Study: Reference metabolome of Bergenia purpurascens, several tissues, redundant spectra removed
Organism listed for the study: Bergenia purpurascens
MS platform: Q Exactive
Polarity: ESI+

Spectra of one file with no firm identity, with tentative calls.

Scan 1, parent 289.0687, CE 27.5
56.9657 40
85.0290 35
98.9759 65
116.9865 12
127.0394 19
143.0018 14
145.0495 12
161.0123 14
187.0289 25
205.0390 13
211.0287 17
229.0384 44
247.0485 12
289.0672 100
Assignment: Probably not a sample metabolite as such: iron adduct ion, FeC6H21N2O7+. (p = 0.54)

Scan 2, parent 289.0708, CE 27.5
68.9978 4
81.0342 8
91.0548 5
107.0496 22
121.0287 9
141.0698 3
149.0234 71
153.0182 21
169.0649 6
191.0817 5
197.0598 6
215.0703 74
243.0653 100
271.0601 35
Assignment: [M+H]+ of C15H12O6, probably Dihydrokaempferol, O=C1c2c(O)cc(O)cc2OC(c2ccc(O)cc2)C1O. (p = 0.73).
Fragment ions: 271.0601 = C15H11O5+ (H2O lost); 243.0653 = C14H11O4+ (CH2O2 lost); 215.0703 = C13H11O3+ (C2H2O3 lost); 197.0598 = C13H9O2+ (C2H4O4 lost); 169.0649 = C12H9O+; 153.0182 = C7H5O4+; 149.0234 = C8H5O3+; 121.0287 = C7H5O2+; 107.0496 = C7H7O+; 91.0548 = C7H7+ benzyl/tropylium; 81.0342 = C5H5O+
Candidates for C15H12O6 [M+H]+, with the chance of each: 0.73 Dihydrokaempferol, O=C1c2c(O)cc(O)cc2OC(c2ccc(O)cc2)C1O; 0.27 something else

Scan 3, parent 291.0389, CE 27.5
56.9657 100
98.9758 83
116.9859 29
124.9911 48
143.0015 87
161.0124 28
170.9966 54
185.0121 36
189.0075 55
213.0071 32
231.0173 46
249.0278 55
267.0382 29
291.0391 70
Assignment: Probably not a sample metabolite as such: calcium adduct ion, CaC9H15O8+. (p = 0.93)

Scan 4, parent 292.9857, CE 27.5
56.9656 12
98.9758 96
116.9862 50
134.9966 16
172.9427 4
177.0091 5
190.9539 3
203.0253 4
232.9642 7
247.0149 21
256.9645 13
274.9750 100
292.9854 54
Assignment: Reads as inorganic or metal-containing ion. (p = 0.80)

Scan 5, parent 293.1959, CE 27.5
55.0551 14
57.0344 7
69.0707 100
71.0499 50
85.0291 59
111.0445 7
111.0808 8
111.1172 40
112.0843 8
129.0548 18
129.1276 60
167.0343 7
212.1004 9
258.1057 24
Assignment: C14H29O6+; most likely C14H28O6 as [M+H]+. No structure assigned. (p = 0.80).
Fragment ions: 129.1276 = C8H17O+; 129.0548 = C6H9O3+; 111.1172 = C8H15+; 111.0808 = C7H11O+; 111.0445 = C6H7O2+; 85.0291 = C4H5O2+; 71.0499 = C4H7O+; 69.0707 = C5H9+; 57.0344 = C3H5O+; 55.0551 = C4H7+

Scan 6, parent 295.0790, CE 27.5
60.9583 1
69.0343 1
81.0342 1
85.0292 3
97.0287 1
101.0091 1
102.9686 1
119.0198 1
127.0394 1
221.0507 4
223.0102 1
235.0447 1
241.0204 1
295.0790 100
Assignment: Low-mass fragments fit 127.0394 C6H7O3+, 97.0287 C5H5O2+.

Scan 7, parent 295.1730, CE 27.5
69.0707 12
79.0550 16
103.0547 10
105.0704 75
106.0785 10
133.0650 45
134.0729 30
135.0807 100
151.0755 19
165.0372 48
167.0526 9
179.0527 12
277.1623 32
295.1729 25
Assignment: Ion formula probably C17H27O2S+. (p = 0.79).
Fragment ions: 295.1729 = precursor; 277.1623 = C17H25OS+ (H2O lost); 179.0527 = C10H11OS+; 167.0526 = C9H11OS+; 165.0372 = C9H9OS+; 151.0755 = C9H11O2+; 135.0807 = C9H11O+; 134.0729 = C9H10O+•; 133.0650 = C9H9O+; 105.0704 = C8H9+; 103.0547 = C8H7+; 79.0550 = C6H7+; 69.0707 = C5H9+

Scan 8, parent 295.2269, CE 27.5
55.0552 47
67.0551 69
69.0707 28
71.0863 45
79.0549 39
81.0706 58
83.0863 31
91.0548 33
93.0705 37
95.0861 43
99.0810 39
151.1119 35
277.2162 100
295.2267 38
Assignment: A weak lead: FA 18:3;O, C18H30O3, [M+H]+. (p = 0.55).
Fragment ions: 295.2267 = precursor; 277.2162 = C18H29O2+ (H2O lost); 151.1119 = C10H15O+; 99.0810 = C6H11O+; 95.0861 = C7H11+; 93.0705 = C7H9+; 91.0548 = C7H7+; 83.0863 = C6H11+; 81.0706 = C6H9+; 79.0549 = C6H7+; 71.0863 = C5H11+; 69.0707 = C5H9+; 67.0551 = C5H7+; 55.0552 = C4H7+

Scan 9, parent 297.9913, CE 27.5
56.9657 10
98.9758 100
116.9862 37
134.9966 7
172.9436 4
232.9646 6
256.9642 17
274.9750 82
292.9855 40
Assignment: Reads as inorganic or metal-containing ion. (p = 0.80)

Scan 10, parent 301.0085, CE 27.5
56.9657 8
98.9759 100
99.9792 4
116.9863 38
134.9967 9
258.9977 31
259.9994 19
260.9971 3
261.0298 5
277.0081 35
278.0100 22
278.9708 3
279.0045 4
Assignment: Probably not a sample metabolite as such: calcium adduct ion, CaC13H11NO3S+. (p = 0.52)

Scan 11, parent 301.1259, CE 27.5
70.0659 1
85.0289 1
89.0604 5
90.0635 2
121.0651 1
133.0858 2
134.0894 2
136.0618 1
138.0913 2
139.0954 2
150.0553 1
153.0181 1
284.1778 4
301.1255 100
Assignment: Low-mass fragments fit 138.0913 C8H12NO+, 136.0618 C5H6N5+, 133.0858 C6H13O3+, 121.0651 C8H9O+, 85.0289 C4H5O2+. Commonly read as 133.0858 (polyethylene glycol unit), though other structures fit.

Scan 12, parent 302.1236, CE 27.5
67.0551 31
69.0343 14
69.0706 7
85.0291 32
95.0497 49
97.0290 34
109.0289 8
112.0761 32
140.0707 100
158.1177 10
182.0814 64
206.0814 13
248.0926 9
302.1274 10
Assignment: C13H20NO7+; most likely C13H19NO7 as [M+H]+. No structure assigned. (p = 0.86).
Fragment ions: 248.0926 = C13H14NO4+ (3 H2O lost); 206.0814 = C11H12NO3+ (C2H8O4 lost); 182.0814 = C9H12NO3+; 158.1177 = C8H16NO2+; 140.0707 = C7H10NO2+; 112.0761 = C6H10NO+; 109.0289 = C6H5O2+; 97.0290 = C5H5O2+; 95.0497 = C6H7O+; 85.0291 = C4H5O2+; 69.0706 = C5H9+; 69.0343 = C4H5O+; 67.0551 = C5H7+
Candidates for C13H19NO7 [M+H]+, with the chance of each: 0.39 CCC1=C(C)C(=O)N(C2OC(CO)C(O)C(O)C2O)C1=O; 0.61 something else

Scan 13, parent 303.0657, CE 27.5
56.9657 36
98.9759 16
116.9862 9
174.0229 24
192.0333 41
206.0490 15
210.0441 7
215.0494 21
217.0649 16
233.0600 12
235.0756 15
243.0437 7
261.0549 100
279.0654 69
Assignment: Probably not a sample metabolite as such: calcium adduct ion, CaC13H15N2O4+. (p = 0.72)

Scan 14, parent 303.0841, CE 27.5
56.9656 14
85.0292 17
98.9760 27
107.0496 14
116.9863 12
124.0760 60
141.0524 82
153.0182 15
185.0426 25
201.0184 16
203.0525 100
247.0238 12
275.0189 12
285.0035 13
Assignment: Ion formula probably C14H16NaO6+. (p = 0.75).
Fragment ions: 203.0525 = C6H12NaO6+; 185.0426 = C6H10NaO5+; 153.0182 = C7H5O4+; 141.0524 = C5H10NaO3+; 107.0496 = C7H7O+; 85.0292 = C4H5O2+

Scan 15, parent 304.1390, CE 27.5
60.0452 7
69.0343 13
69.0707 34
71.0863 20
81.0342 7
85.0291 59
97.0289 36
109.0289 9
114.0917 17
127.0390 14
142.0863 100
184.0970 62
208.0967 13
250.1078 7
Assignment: C13H22NO7+; most likely C13H21NO7 as [M+H]+. No structure assigned. (p = 0.81).
Fragment ions: 250.1078 = C13H16NO4+ (3 H2O lost); 208.0967 = C11H14NO3+ (C2H8O4 lost); 184.0970 = C9H14NO3+; 142.0863 = C7H12NO2+; 127.0390 = C6H7O3+; 114.0917 = C6H12NO+; 109.0289 = C6H5O2+; 97.0289 = C5H5O2+; 85.0291 = C4H5O2+; 81.0342 = C5H5O+; 71.0863 = C5H11+; 69.0707 = C5H9+; 69.0343 = C4H5O+; 60.0452 = C2H6NO+
